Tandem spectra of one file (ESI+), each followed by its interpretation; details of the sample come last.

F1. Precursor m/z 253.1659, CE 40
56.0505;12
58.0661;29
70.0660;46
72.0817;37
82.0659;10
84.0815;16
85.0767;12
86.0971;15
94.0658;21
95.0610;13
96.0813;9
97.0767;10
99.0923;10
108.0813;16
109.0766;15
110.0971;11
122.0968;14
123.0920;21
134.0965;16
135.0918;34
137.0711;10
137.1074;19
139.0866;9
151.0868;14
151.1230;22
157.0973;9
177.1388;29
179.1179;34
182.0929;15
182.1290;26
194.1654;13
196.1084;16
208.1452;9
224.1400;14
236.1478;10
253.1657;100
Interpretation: Ranked ion formulas (unconfirmed): C12H21N4O2+ (score 0.49, explains 89%). Small ions: 137.1074 C8H13N2+, 123.0920 C7H11N2+, 110.0971 C7H12N+, 109.0766 C6H9N2+, 108.0813 C7H10N+, 99.0923 C5H11N2+, 97.0767 C5H9N2+, 96.0813 C6H10N+, 95.0610 C5H7N2+, 94.0658 C6H8N+, 86.0971 C5H12N+, 85.0767 C4H9N2+, 84.0815 C5H10N+, 82.0659 C5H8N+, 72.0817 C4H10N+, 70.0660 C4H8N+, 58.0661 C3H8N+, 56.0505 C3H6N+. Possible markers: 86.0971 (leucine or isoleucine immonium), 84.0815 (lysine or pipecolate immonium), 70.0660 (proline immonium). The spectrum may be mixed. It comes off at 1140 s.

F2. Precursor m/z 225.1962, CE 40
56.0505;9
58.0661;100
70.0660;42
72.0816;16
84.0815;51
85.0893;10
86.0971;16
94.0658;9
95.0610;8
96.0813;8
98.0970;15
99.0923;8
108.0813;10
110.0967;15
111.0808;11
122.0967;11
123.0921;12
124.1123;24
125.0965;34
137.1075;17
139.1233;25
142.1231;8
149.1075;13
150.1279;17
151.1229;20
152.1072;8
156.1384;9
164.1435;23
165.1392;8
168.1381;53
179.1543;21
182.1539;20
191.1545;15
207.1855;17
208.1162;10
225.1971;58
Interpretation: Ion formula probably C13H25N2O+. This spectrum alone may not be enough to confirm it. (p = 0.82) The spectrum may be mixed. It comes off at 1143 s.
Peaks:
  56.0505 C3H6N+
  58.0661 C3H8N+
  70.0660 C4H8N+
  72.0816 C4H10N+
  84.0815 C5H10N+
  86.0971 C5H12N+
  94.0658 C6H8N+
  95.0610 C5H7N2+
  96.0813 C6H10N+
  98.0970 C6H12N+
  99.0923 C5H11N2+
  108.0813 C7H10N+
  110.0967 C7H12N+
  111.0808 C7H11O+
  123.0921 C7H11N2+
  124.1123 C8H14N+
  125.0965 C8H13O+
  137.1075 C8H13N2+
  139.1233 C8H15N2+
  142.1231 C8H16NO+
  150.1279 C10H16N+
  151.1229 C9H15N2+
  152.1072 C9H14NO+
  156.1384 C9H18NO+
  164.1435 C11H18N+
  165.1392 C10H17N2+
  179.1543 C11H19N2+
  191.1545 C12H19N2+
  225.1971 precursor

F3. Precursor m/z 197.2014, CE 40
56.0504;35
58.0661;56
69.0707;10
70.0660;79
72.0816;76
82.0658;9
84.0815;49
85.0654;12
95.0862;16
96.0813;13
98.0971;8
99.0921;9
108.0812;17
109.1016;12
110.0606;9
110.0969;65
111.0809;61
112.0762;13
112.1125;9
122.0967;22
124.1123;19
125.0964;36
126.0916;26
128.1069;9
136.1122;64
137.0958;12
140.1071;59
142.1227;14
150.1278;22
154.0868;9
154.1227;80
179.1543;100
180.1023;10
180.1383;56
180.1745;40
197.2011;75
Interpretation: Neutral losses: NH3 to 180.1745. Small ions: 124.1123 C8H14N+, 112.1125 C7H14N+, 110.0969 C7H12N+, 109.1016 C8H13+, 99.0921 C5H11N2+, 98.0971 C6H12N+, 96.0813 C6H10N+, 95.0862 C7H11+, 84.0815 C5H10N+, 82.0658 C5H8N+, 72.0816 C4H10N+, 70.0660 C4H8N+, 69.0707 C5H9+, 58.0661 C3H8N+, 56.0504 C3H6N+. Possible markers: 84.0815 (lysine or pipecolate immonium), 70.0660 (proline immonium). The spectrum may be mixed. It comes off at 1142 s.

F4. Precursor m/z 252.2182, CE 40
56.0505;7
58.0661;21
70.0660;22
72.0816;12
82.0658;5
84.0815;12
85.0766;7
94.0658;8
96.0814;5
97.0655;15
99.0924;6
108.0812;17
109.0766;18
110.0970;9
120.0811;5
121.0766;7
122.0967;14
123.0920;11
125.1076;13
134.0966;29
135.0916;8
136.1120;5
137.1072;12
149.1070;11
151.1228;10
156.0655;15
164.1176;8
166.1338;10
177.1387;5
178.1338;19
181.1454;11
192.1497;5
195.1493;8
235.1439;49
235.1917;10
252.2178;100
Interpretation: Small ions: 125.1076 C7H13N2+, 123.0920 C7H11N2+, 121.0766 C7H9N2+, 109.0766 C6H9N2+, 99.0924 C5H11N2+, 85.0766 C4H9N2+. The spectrum may be mixed. It comes off at 1142 s.

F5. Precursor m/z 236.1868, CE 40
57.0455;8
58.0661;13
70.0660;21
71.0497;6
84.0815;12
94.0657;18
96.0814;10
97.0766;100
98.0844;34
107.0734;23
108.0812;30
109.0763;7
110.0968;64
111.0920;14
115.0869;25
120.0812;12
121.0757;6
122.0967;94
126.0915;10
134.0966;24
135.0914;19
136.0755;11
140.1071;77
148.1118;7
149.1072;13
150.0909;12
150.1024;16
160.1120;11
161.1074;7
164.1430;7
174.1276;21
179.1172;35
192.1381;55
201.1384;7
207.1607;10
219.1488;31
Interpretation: Ranked ion formulas (unconfirmed): C12H22N5+ (score 0.15, explains 81%). Small ions: 111.0920 C6H11N2+, 109.0763 C6H9N2+, 97.0766 C5H9N2+, 58.0661 C3H8N+, 57.0455 C2H5N2+. The spectrum may be mixed. It comes off at 1142 s.

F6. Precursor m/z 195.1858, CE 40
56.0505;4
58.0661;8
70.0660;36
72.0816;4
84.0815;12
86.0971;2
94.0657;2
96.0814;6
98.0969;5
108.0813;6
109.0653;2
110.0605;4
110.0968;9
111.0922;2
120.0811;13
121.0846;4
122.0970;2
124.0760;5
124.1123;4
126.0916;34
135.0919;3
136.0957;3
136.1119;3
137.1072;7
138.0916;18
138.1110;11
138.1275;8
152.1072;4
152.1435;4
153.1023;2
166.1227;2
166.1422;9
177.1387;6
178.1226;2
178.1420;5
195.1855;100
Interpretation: Ion formula probably C12H23N2+. This spectrum alone may not be enough to confirm it. (p = 0.82) The spectrum may be mixed. It comes off at 1142 s.
Peaks:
  56.0505 C3H6N+
  58.0661 C3H8N+
  70.0660 C4H8N+
  72.0816 C4H10N+
  84.0815 C5H10N+
  86.0971 C5H12N+
  94.0657 C6H8N+
  96.0814 C6H10N+
  98.0969 C6H12N+
  108.0813 C7H10N+
  110.0968 C7H12N+
  111.0922 C6H11N2+
  124.1123 C8H14N+
  136.1119 C9H14N+
  137.1072 C8H13N2+
  138.1275 C9H16N+
  152.1435 C10H18N+
  195.1855 precursor

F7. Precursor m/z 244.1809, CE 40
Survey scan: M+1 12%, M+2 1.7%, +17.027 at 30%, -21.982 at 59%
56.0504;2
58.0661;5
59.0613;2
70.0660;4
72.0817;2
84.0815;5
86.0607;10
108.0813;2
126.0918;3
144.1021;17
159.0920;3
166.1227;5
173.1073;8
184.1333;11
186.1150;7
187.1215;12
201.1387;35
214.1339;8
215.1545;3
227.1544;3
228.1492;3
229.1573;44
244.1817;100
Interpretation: Composition C15H22N3+; not identified further. Another ion of the same compound would help confirm this. It comes off at 1140 s.

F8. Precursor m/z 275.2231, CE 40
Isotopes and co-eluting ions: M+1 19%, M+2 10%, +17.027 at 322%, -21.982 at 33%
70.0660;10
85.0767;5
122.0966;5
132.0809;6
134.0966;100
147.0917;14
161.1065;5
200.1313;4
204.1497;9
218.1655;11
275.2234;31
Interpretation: Small ions: 132.0809 C9H10N+, 70.0660 C4H8N+. It comes off at 1140 s.

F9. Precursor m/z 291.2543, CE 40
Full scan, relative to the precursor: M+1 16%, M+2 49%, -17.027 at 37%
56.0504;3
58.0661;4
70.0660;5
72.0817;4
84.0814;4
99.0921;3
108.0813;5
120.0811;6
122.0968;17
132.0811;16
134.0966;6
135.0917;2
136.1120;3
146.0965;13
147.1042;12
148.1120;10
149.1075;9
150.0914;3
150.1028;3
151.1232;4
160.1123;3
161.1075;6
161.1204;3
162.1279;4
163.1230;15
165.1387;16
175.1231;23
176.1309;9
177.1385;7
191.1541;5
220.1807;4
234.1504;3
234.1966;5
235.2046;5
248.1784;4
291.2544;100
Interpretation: Small ions: 162.1279 C11H16N+, 161.1075 C10H13N2+, 160.1123 C11H14N+, 151.1232 C9H15N2+, 150.1028 C8H12N3+, 149.1075 C9H13N2+, 146.0965 C10H12N+, 132.0811 C9H10N+, 108.0813 C7H10N+, 99.0921 C5H11N2+, 84.0814 C5H10N+, 72.0817 C4H10N+, 70.0660 C4H8N+, 58.0661 C3H8N+, 56.0504 C3H6N+. Possible markers: 84.0814 (lysine or pipecolate immonium), 70.0660 (proline immonium). It comes off at 1140 s.

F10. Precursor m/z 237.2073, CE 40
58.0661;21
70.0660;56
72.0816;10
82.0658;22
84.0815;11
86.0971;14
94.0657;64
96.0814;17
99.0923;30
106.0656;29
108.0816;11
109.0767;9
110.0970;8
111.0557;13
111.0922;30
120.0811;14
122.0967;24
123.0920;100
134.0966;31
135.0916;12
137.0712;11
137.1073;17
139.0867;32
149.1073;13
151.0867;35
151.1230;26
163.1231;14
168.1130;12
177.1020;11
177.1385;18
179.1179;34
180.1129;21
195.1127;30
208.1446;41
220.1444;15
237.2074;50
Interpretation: Ion formula probably C13H25N4+. Another ion of the same compound would help confirm this. (p = 0.89) The spectrum may be mixed. It comes off at 1142 s.
Peaks:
  58.0661 C3H8N+
  70.0660 C4H8N+
  72.0816 C4H10N+
  82.0658 C5H8N+
  84.0815 C5H10N+
  86.0971 C5H12N+
  94.0657 C6H8N+
  96.0814 C6H10N+
  99.0923 C5H11N2+
  106.0656 C7H8N+
  108.0816 C7H10N+
  109.0767 C6H9N2+
  110.0970 C7H12N+
  111.0922 C6H11N2+
  123.0920 C7H11N2+
  137.1073 C8H13N2+
  149.1073 C9H13N2+
  151.1230 C9H15N2+
  163.1231 C10H15N2+
  237.2074 precursor

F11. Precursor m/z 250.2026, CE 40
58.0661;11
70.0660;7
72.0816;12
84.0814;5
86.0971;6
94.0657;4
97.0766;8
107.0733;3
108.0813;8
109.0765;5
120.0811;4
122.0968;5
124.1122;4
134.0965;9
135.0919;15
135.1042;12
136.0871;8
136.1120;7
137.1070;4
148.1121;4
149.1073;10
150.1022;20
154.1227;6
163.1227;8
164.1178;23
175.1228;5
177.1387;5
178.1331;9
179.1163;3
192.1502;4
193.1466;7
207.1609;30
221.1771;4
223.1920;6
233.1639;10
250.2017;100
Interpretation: Small ions: 136.0871 C7H10N3+, 109.0765 C6H9N2+, 97.0766 C5H9N2+, 86.0971 C5H12N+, 72.0816 C4H10N+, 58.0661 C3H8N+. Possible markers: 86.0971 (leucine or isoleucine immonium). The spectrum may be mixed. It comes off at 1141 s.

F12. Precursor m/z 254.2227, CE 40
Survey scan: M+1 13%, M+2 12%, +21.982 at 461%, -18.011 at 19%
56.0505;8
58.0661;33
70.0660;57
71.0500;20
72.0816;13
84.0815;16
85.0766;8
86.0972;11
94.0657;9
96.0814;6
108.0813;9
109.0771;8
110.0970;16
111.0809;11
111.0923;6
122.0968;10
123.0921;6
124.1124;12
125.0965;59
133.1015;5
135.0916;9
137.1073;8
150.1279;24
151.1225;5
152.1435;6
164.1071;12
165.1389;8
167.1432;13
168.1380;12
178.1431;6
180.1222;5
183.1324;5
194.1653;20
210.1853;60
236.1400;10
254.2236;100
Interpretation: Small ions: 165.1389 C10H17N2+, 152.1435 C10H18N+, 150.1279 C10H16N+, 124.1124 C8H14N+, 123.0921 C7H11N2+, 111.0923 C6H11N2+, 111.0809 C7H11O+, 110.0970 C7H12N+, 109.0771 C6H9N2+, 108.0813 C7H10N+, 96.0814 C6H10N+, 94.0657 C6H8N+, 86.0972 C5H12N+, 85.0766 C4H9N2+, 84.0815 C5H10N+, 72.0816 C4H10N+, 71.0500 C4H7O+, 70.0660 C4H8N+, 58.0661 C3H8N+, 56.0505 C3H6N+. Possible markers: 86.0972 (leucine or isoleucine immonium), 84.0815 (lysine or pipecolate immonium), 70.0660 (proline immonium). It comes off at 1141 s.

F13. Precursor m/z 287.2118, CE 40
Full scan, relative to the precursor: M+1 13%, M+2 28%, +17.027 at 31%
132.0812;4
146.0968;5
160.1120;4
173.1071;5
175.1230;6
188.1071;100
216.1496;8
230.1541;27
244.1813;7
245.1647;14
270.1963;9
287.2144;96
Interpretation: Neutral losses: C3H6 to 245.1647. Small ions: 146.0968 C10H12N+. It comes off at 1142 s.

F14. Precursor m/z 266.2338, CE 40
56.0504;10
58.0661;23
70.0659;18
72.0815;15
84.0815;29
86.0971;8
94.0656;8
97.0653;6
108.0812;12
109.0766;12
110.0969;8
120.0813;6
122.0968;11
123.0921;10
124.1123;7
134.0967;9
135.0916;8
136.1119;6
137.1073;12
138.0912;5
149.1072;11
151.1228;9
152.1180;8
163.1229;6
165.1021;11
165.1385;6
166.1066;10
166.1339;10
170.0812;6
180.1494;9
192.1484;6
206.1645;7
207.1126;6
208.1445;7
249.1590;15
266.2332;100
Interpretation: Ranked ion formulas (unconfirmed): C14H28N5+ (score 0.11, explains 67%). Small ions: 123.0921 C7H11N2+, 109.0766 C6H9N2+, 58.0661 C3H8N+, 56.0504 C3H6N+. The spectrum may be mixed. It comes off at 1142 s.

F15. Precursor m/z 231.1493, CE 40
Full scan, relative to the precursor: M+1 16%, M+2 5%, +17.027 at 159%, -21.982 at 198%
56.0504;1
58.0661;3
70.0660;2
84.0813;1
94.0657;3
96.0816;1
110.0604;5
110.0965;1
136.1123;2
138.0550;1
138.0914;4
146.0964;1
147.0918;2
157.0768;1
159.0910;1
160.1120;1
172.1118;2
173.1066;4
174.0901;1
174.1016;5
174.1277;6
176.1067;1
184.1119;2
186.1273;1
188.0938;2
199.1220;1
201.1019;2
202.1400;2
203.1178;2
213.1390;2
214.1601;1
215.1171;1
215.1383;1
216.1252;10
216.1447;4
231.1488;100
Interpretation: Neutral losses: H2O to 213.1390, C2H4 to 203.1178. Small ions: 157.0768 C10H9N2+, 147.0918 C9H11N2+, 136.1123 C9H14N+, 110.0965 C7H12N+, 110.0604 C6H8NO+, 96.0816 C6H10N+, 94.0657 C6H8N+, 84.0813 C5H10N+, 70.0660 C4H8N+, 58.0661 C3H8N+, 56.0504 C3H6N+. Possible markers: 70.0660 (proline immonium). It comes off at 1142 s.

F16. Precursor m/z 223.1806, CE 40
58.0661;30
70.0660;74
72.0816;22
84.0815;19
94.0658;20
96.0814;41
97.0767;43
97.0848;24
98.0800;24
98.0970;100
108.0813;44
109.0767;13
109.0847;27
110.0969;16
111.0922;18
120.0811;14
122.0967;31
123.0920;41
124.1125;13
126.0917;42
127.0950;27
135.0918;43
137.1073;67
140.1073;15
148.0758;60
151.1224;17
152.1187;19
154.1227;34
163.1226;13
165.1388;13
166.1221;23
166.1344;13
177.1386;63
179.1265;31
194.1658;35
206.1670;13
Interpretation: Ion formula probably C13H23N2O+. Another ion of the same compound would help confirm this. (p = 0.90) The spectrum may be mixed. It comes off at 1142 s.
Peaks:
  58.0661 C3H8N+
  70.0660 C4H8N+
  72.0816 C4H10N+
  84.0815 C5H10N+
  94.0658 C6H8N+
  96.0814 C6H10N+
  97.0767 C5H9N2+
  98.0970 C6H12N+
  108.0813 C7H10N+
  109.0767 C6H9N2+
  110.0969 C7H12N+
  111.0922 C6H11N2+
  123.0920 C7H11N2+
  124.1125 C8H14N+
  126.0917 C7H12NO+
  137.1073 C8H13N2+
  140.1073 C8H14NO+
  154.1227 C9H16NO+
  165.1388 C10H17N2+
  177.1386 C11H17N2+

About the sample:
Species: Mus musculus
Instrument: Thermo Q Exactive Plus Orbitrap
Time: 8 weeks post-surgery
Treatment: transverse aortic constriction
Material: heart
Method: positive ion mode, reversed phase C18
Genotype: Fgf21 floxed control (wild type)
Sample metadata: surgery: TAC
Data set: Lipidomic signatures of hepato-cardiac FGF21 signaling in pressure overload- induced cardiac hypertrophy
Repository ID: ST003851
